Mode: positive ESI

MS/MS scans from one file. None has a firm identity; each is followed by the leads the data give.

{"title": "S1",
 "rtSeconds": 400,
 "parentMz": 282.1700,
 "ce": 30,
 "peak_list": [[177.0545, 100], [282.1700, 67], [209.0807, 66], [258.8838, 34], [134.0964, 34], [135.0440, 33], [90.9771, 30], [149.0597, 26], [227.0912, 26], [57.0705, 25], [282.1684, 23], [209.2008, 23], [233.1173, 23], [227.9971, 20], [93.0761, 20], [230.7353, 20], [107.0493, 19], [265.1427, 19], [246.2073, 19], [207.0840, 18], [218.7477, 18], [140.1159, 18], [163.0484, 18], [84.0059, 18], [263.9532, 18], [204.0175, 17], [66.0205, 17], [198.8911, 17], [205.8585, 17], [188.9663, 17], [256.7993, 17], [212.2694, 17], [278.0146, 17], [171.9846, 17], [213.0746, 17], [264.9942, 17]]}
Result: Best ion formula, uncertain: C15H24NO4+.

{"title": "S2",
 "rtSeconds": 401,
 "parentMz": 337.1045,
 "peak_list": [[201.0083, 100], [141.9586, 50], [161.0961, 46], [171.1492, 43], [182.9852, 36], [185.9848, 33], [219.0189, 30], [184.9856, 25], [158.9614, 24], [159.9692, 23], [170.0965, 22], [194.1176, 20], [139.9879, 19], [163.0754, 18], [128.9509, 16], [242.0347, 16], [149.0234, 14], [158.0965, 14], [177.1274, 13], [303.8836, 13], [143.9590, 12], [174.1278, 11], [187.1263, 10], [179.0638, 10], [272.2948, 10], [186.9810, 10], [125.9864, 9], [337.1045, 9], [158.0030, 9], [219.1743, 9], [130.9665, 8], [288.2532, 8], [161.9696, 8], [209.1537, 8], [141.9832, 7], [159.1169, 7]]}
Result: Fragments with one fitting formula: 174.1278 C12H16N+, 170.0965 C12H12N+, 161.0961 C11H13O+, 159.1169 C12H15+, 158.0965 C11H12N+, 149.0234 C8H5O3+.

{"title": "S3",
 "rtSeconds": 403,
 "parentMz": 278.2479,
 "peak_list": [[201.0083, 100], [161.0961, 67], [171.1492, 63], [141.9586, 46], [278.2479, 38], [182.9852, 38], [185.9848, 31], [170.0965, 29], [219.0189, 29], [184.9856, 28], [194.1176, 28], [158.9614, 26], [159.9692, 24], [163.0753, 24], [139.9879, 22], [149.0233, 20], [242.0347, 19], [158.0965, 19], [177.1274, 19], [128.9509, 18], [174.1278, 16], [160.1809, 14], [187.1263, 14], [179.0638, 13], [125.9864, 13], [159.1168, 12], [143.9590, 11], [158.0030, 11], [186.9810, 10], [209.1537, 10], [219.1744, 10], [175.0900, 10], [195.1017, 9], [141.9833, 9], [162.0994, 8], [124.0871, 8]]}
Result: The ion is C18H32NO+. A better scan would help confirm this. Some main peaks are unassigned, so the spectrum may be mixed.

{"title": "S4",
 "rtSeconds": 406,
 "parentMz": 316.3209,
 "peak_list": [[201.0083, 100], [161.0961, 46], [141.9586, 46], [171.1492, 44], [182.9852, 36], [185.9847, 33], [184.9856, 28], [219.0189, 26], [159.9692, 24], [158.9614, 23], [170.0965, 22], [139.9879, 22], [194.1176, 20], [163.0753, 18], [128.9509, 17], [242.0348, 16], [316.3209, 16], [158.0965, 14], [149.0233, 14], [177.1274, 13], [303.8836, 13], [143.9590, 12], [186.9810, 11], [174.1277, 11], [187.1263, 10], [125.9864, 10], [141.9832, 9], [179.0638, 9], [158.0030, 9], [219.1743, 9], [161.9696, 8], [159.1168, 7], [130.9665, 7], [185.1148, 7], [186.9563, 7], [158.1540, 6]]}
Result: The ion is C19H42NO2+. A better scan would help confirm this. Some main peaks are unassigned, so the spectrum may be mixed.

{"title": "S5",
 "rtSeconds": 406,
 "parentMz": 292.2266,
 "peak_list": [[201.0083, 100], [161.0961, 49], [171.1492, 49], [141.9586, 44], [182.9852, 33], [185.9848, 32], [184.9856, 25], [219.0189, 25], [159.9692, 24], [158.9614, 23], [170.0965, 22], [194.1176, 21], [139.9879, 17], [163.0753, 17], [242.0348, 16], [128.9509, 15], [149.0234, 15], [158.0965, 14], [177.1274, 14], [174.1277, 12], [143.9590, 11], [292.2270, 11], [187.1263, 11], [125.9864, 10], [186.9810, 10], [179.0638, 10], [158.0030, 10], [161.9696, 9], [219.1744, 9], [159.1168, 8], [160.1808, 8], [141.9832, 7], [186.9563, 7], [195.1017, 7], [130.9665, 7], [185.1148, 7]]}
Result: Best ion formula, uncertain: C18H30NO2+. A better scan would help confirm this. Some main peaks are unassigned, so the spectrum may be mixed.

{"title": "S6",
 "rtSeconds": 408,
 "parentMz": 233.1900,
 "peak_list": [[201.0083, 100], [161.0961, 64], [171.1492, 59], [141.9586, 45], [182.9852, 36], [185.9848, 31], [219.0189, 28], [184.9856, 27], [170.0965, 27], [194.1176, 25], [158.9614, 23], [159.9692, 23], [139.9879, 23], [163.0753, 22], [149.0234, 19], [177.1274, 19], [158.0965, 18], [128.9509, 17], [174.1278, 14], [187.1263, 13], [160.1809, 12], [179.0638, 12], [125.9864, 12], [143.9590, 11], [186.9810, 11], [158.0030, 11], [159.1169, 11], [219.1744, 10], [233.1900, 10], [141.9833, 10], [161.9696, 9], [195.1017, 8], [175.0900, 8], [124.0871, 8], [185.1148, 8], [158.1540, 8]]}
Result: Mass differences fit C4H8 to 177.1274. Fragments with one fitting formula: 174.1278 C12H16N+, 159.1169 C12H15+.

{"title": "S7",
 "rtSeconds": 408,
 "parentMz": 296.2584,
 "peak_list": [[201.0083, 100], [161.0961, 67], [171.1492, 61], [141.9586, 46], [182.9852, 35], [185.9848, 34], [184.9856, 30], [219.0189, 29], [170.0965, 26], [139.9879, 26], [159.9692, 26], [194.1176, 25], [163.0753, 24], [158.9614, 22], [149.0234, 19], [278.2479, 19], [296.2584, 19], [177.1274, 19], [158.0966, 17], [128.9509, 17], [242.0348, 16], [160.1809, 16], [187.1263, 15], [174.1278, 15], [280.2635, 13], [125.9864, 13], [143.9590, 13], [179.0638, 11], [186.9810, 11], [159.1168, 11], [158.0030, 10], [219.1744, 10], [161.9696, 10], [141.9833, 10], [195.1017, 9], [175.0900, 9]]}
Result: Best ion formula, uncertain: C18H34NO2+. A better scan would help confirm this. Some main peaks are unassigned, so the spectrum may be mixed.

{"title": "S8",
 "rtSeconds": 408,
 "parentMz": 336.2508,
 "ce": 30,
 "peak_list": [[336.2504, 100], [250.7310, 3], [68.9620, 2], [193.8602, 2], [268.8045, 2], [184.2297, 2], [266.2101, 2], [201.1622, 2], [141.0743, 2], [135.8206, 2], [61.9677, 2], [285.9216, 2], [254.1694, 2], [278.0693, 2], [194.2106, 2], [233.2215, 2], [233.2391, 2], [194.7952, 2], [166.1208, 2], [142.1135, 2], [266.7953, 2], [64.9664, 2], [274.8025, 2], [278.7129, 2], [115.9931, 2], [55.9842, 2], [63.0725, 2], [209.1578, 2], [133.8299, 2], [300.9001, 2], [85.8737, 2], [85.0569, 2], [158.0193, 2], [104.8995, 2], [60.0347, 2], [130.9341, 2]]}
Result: The ion is C18H35NNaO3+. This ion alone may not settle the call.

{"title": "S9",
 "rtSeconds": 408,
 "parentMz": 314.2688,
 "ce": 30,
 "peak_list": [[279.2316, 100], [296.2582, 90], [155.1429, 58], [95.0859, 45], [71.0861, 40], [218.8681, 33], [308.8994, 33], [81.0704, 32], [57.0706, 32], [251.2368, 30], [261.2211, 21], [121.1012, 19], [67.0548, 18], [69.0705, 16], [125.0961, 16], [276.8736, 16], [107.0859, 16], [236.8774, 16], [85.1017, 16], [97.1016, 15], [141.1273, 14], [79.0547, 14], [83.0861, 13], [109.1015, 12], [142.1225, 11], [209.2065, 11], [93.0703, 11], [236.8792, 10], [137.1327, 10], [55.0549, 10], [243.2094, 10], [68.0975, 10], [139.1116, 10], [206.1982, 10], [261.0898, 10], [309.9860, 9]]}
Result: The ion is C18H36NO3+.
Peaks: 55.0549: C4H7+ | 57.0706: C4H9+ | 67.0548: C5H7+ | 69.0705: C5H9+ | 71.0861: C5H11+ | 79.0547: C6H7+ | 81.0704: C6H9+ | 83.0861: C6H11+ | 85.1017: C6H13+ | 93.0703: C7H9+ | 95.0859: C7H11+ | 97.1016: C7H13+ | 107.0859: C8H11+ | 109.1015: C8H13+ | 121.1012: C9H13+ | 125.0961: C8H13O+ | 137.1327: C10H17+ | 139.1116: C9H15O+ | 141.1273: C9H17O+ | 155.1429: C10H19O+ | 251.2368: C17H31O+ | 261.2211: C18H29O+

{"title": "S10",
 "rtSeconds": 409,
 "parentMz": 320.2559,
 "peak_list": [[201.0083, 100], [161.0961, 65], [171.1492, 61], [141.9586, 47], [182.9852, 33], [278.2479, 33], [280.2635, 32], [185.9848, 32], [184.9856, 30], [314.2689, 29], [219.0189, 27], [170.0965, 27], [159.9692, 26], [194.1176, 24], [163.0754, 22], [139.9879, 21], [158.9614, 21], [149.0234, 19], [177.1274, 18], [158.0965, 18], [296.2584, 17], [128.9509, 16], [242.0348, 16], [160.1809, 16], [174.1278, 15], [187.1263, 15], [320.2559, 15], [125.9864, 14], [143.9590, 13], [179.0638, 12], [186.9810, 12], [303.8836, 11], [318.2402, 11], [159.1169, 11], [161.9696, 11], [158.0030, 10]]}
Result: Fragments with one fitting formula: 160.1809 C8H22N3+.

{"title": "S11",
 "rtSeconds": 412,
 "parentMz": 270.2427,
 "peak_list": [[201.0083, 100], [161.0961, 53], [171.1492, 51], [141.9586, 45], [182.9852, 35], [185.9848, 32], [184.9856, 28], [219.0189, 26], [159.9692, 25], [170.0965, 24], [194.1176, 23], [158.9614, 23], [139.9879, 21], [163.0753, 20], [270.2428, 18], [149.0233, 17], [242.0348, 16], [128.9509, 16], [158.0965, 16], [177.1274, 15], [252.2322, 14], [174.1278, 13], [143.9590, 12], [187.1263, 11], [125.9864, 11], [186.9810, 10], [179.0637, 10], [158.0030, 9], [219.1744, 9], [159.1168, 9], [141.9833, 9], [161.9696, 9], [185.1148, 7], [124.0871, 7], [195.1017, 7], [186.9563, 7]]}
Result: Best ion formula, uncertain: C16H32NO2+. Some main peaks are unassigned, so the spectrum may be mixed.

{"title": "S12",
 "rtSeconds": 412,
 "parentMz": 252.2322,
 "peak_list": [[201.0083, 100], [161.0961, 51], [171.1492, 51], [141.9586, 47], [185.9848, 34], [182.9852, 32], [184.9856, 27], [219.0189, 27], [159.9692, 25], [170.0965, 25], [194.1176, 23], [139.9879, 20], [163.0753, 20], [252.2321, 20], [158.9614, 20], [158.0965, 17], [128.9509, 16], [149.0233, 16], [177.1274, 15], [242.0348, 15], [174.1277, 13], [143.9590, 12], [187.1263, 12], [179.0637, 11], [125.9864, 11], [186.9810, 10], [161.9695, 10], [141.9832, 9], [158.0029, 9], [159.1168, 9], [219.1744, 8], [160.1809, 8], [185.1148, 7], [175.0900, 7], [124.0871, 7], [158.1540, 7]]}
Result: The ion is C16H30NO+. A better scan would help confirm this. Some main peaks are unassigned, so the spectrum may be mixed.

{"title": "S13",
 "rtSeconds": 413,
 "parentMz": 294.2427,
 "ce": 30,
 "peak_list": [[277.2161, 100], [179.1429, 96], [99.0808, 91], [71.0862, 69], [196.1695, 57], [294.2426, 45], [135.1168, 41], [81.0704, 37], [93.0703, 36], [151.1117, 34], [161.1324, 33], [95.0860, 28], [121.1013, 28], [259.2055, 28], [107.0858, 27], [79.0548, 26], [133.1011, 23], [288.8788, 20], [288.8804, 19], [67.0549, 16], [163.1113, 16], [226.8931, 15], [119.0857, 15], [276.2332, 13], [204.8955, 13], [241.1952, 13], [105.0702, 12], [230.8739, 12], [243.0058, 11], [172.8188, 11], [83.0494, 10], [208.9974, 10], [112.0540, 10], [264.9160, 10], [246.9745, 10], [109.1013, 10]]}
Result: A weak lead: FA 18:3;O amide, C18H31NO2, [M+H]+.
Peaks: 67.0549: C5H7+ | 71.0862: C5H11+ | 79.0548: C6H7+ | 81.0704: C6H9+ | 83.0494: C5H7O+ | 93.0703: C7H9+ | 95.0860: C7H11+ | 99.0808: C6H11O+ | 105.0702: C8H9+ | 107.0858: C8H11+ | 109.1013: C8H13+ | 119.0857: C9H11+ | 121.1013: C9H13+ | 133.1011: C10H13+ | 135.1168: C10H15+ | 151.1117: C10H15O+ | 161.1324: C12H17+ | 163.1113: C11H15O+ | 179.1429: C12H19O+ | 196.1695: C12H22NO+ | 241.1952: C18H25+ | 259.2055: C18H27O+ | 276.2332: C18H30NO+ | 277.2161: C18H29O2+ | 294.2426: precursor

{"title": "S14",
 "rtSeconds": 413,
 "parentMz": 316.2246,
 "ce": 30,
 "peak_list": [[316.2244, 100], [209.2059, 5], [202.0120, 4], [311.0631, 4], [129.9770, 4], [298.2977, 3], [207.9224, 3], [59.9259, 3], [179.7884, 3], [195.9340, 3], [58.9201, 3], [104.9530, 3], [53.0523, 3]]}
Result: The ion is C18H31NNaO2+. This ion alone may not settle the call.

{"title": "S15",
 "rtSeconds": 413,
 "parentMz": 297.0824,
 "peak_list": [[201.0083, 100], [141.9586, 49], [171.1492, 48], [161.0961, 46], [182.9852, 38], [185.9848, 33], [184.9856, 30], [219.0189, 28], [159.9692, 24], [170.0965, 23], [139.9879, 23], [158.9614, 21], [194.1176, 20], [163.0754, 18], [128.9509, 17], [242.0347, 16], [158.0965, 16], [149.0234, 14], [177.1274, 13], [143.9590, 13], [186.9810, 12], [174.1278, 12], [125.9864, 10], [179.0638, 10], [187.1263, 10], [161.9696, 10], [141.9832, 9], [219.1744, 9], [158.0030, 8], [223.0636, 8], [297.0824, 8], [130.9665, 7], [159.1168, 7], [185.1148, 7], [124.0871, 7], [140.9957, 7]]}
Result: Fragments with one fitting formula: 170.0965 C12H12N+, 124.0871 C6H10N3+.

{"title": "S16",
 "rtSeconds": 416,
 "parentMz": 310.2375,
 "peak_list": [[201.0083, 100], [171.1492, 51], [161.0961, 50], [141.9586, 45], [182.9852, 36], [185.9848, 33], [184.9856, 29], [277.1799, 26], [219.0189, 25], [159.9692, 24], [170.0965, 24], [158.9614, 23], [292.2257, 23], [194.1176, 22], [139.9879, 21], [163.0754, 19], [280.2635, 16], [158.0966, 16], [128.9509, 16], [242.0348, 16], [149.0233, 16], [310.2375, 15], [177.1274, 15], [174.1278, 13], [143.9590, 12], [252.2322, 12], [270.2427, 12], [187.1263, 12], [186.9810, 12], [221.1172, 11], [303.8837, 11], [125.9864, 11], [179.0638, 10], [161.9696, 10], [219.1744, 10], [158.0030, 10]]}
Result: The ion is C18H32NO3+. A better scan would help confirm this. Some main peaks are unassigned, so the spectrum may be mixed.
